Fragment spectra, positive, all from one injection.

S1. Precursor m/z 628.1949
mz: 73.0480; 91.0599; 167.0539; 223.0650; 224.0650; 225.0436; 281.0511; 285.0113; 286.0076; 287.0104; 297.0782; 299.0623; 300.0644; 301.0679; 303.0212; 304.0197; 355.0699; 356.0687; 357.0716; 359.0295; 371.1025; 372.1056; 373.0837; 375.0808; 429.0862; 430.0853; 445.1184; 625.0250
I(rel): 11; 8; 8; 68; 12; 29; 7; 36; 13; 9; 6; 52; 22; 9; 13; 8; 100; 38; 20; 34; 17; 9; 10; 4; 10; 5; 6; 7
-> Likely siloxane background ion. Confidence 0.95. RT = 6.6 min

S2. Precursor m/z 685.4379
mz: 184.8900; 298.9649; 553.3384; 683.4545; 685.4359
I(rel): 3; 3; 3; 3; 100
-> Best ion formula, uncertain: C42H63NaO4P+. This ion alone may not settle the call. RT = 6.6 min

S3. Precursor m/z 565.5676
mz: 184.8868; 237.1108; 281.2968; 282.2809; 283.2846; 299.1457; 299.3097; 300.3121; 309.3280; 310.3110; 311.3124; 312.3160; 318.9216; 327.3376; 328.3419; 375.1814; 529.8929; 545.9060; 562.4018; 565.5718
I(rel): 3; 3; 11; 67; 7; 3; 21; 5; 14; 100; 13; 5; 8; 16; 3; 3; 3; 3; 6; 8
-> Likely N-[2-(hexadecanoylamino)ethyl]octadecanamide, CCCCCCCCCCCCCCCCCC(=O)NCCNC(=O)CCCCCCCCCCCCCCC or a close isomer (C36H72N2O2, [M+H]+). Likely class: Fatty Acyls. Confidence 0.73. RT = 6.8 min.
Fragment ions: 281.2968 C18H37N2+; 282.2809 C18H36NO+; 299.3097 C18H39N2O+; 309.3280 C20H41N2+; 310.3110 C20H40NO+; 327.3376 C20H43N2O+; 565.5718 precursor
Candidates for C36H72N2O2 [M+H]+, with the chance of each: N-[2-(hexadecanoylamino)ethyl]octadecanamide, CCCCCCCCCCCCCCCCCC(=O)NCCNC(=O)CCCCCCCCCCCCCCC 73%; other 27%

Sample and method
Acquired on: impact HD
Run type: blank
Project: Mixture of 33 substrates commonly found in diet - Stability test
